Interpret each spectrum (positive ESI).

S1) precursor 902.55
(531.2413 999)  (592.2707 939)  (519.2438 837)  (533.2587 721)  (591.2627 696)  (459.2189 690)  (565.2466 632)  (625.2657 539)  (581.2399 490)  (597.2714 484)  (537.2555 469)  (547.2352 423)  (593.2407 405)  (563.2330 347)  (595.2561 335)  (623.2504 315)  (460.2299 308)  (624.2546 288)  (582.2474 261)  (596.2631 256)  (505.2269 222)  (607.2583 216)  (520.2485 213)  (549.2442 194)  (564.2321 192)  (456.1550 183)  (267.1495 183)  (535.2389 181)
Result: Ion formula probably C55H73N4O7+. What was isolated is the M+1 isotope of that ion. Estimated probability 0.55. tR 638 s.

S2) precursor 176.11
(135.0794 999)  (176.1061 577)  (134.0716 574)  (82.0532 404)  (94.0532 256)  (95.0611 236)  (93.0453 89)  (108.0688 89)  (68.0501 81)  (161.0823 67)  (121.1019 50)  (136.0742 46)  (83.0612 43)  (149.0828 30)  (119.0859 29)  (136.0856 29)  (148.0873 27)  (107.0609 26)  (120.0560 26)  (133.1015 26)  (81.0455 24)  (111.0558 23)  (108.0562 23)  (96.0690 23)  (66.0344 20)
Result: No formula scored well. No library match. tR 639 s.

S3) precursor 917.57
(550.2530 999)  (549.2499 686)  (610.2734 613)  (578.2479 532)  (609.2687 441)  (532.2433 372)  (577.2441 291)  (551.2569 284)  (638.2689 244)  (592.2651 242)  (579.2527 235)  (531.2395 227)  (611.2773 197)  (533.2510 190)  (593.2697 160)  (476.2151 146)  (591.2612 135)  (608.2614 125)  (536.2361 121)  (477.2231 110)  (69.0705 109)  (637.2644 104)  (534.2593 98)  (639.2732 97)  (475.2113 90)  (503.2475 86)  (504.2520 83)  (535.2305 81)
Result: By mass alone: 69.0705 C5H9+. No formula scored well. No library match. tR 641 s.

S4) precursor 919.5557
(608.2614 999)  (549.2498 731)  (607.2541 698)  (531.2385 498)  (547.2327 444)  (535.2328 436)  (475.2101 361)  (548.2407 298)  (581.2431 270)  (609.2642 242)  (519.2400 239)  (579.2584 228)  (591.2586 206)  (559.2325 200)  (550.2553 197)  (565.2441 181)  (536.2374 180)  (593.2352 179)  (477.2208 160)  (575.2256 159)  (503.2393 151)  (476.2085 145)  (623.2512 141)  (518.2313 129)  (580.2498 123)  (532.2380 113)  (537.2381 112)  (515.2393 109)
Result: No formula scored well. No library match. tR 642 s.

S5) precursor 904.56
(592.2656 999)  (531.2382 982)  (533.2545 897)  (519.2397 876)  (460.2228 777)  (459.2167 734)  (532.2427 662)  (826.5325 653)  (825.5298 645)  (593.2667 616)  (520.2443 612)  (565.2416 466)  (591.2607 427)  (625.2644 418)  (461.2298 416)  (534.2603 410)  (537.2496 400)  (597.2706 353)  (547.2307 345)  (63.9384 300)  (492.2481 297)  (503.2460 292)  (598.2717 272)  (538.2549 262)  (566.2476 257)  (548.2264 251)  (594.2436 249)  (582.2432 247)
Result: No formula scored well. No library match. tR 642 s.

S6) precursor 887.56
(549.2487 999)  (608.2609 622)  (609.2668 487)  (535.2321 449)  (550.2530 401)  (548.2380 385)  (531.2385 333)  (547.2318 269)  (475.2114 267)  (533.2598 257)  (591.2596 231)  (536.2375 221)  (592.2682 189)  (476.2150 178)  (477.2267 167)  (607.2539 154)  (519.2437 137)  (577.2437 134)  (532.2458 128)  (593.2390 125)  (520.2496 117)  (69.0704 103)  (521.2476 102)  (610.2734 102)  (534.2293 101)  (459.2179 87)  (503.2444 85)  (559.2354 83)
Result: Ion formula probably C55H73N4O6+. What was isolated is the M+2 isotope of that ion. Estimated probability 0.66. tR 643 s.

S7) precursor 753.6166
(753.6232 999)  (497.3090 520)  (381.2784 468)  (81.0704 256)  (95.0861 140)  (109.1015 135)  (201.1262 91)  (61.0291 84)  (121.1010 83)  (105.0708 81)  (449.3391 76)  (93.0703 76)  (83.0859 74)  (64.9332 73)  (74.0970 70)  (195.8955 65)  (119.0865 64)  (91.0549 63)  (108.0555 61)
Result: By mass alone: 109.1015 C8H13+, 108.0555 C5H6N3+, 95.0861 C7H11+, 93.0703 C7H9+, 83.0859 C6H11+, 81.0704 C6H9+, 74.0970 C4H12N+. No formula scored well. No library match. tR 643 s.

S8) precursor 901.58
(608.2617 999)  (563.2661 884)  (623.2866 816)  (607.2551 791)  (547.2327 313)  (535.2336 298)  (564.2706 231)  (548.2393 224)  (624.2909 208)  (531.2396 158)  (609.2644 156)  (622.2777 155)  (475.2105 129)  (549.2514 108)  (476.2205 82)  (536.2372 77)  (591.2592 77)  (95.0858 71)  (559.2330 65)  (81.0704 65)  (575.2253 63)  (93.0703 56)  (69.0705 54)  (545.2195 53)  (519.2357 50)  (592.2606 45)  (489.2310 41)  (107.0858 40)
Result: By mass alone: 95.0858 C7H11+, 93.0703 C7H9+, 81.0704 C6H9+, 69.0705 C5H9+. No formula scored well. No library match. tR 647 s.

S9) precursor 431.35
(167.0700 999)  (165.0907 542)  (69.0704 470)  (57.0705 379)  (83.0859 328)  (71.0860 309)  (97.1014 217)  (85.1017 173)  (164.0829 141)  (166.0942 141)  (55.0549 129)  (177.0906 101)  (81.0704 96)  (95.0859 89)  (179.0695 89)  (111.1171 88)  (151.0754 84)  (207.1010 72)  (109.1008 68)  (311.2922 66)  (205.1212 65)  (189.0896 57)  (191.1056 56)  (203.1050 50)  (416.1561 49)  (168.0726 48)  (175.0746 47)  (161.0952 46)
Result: By mass alone: 111.1171 C8H15+, 109.1008 C8H13+, 97.1014 C7H13+, 95.0859 C7H11+, 85.1017 C6H13+, 83.0859 C6H11+, 81.0704 C6H9+, 71.0860 C5H11+, 69.0704 C5H9+. No formula scored well. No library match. tR 647 s.

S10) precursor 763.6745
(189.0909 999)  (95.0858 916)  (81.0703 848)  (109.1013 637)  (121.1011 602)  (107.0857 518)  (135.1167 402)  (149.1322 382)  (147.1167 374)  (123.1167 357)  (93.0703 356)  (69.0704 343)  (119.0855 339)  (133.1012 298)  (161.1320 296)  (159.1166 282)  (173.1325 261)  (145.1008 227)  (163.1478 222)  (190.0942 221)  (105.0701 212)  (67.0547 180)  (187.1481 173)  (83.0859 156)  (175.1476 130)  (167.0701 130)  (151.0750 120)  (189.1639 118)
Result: By mass alone: 173.1325 C13H17+, 163.1478 C12H19+, 159.1166 C12H15+, 149.1322 C11H17+, 147.1167 C11H15+, 145.1008 C11H13+, 123.1167 C9H15+, 119.0855 C9H11+, 109.1013 C8H13+, 107.0857 C8H11+, 105.0701 C8H9+, 95.0858 C7H11+, 93.0703 C7H9+, 83.0859 C6H11+, 81.0703 C6H9+, 69.0704 C5H9+, 67.0547 C5H7+. No formula scored well. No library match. tR 647 s.

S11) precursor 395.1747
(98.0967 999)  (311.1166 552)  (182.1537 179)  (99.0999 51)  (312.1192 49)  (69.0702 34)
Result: By mass alone: 98.0967 C6H12N+. No formula scored well. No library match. tR 649 s.

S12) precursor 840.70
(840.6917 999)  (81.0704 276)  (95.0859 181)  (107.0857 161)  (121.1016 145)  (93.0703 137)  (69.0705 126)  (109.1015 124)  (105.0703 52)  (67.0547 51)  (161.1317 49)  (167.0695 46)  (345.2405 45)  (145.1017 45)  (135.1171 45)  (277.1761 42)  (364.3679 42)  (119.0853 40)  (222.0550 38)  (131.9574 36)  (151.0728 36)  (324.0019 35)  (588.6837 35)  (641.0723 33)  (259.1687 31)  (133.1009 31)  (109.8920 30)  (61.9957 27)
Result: By mass alone: 145.1017 C11H13+, 119.0853 C9H11+, 109.1015 C8H13+, 107.0857 C8H11+, 105.0703 C8H9+, 95.0859 C7H11+, 93.0703 C7H9+, 81.0704 C6H9+, 69.0705 C5H9+, 67.0547 C5H7+. No formula scored well. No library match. tR 649 s.

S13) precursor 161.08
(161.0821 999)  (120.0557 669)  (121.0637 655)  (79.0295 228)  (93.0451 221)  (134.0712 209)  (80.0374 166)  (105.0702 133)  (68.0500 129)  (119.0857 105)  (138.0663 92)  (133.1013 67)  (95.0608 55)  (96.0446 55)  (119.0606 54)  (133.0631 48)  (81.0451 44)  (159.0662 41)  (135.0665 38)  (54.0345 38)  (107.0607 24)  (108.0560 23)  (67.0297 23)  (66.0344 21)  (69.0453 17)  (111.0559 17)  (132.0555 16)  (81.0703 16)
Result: By mass alone: 159.0662 C8H7N4+, 96.0446 C5H6NO+, 95.0608 C5H7N2+, 93.0451 C5H5N2+, 81.0451 C4H5N2+, 79.0295 C4H3N2+, 68.0500 C4H6N+. No formula scored well. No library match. tR 650 s.

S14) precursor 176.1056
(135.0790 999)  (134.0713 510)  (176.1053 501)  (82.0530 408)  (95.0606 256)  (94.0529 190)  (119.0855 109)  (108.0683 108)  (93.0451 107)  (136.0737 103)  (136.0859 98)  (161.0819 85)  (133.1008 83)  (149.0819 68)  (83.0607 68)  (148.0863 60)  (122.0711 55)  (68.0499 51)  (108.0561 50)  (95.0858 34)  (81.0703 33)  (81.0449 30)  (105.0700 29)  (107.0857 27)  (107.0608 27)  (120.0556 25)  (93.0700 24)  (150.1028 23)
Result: By mass alone: 161.0819 C8H9N4+, 149.0819 C7H9N4+, 134.0713 C7H8N3+, 122.0711 C6H8N3+, 119.0855 C9H11+, 68.0499 C4H6N+. No formula scored well. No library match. tR 650 s.

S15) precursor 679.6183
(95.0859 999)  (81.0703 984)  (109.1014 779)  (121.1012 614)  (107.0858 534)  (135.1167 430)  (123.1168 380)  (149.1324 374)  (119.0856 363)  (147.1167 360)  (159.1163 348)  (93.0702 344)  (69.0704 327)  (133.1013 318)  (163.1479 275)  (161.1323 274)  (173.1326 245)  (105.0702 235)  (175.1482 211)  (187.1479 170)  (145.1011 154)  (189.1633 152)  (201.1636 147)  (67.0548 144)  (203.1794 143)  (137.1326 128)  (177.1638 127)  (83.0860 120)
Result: By mass alone: 173.1326 C13H17+, 163.1479 C12H19+, 161.1323 C12H17+, 149.1324 C11H17+, 147.1167 C11H15+, 145.1011 C11H13+, 137.1326 C10H17+, 123.1168 C9H15+, 119.0856 C9H11+, 109.1014 C8H13+, 107.0858 C8H11+, 105.0702 C8H9+, 95.0859 C7H11+, 93.0702 C7H9+, 83.0860 C6H11+, 81.0703 C6H9+, 69.0704 C5H9+, 67.0548 C5H7+. No formula scored well. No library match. tR 651 s.

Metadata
Sample origin: Euphorbiaceae
Mass spectrometer: Q-Exactive Plus
Preparation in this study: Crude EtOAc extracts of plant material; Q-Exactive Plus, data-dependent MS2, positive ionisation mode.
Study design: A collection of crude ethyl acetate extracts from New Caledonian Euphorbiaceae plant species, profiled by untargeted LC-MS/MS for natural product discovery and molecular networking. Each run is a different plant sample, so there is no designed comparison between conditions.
Material: plant crude extract
Setting: New Caledonia
Extract: ethyl acetate
Method: Q-Exactive Plus, ddMS2, positive mode
Data set: New Caledonian Euphorbiaceae part1
